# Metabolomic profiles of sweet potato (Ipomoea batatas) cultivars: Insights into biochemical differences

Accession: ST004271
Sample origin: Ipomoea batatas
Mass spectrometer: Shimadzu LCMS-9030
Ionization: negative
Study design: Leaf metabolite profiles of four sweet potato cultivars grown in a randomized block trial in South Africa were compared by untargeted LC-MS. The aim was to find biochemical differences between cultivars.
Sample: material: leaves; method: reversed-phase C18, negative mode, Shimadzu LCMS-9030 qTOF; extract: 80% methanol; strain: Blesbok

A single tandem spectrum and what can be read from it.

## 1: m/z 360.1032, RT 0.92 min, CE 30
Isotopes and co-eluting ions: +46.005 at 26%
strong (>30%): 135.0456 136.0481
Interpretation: Ion formula C15H19O10-; adduct and structure open. What was isolated is the M+1 isotope of that ion.
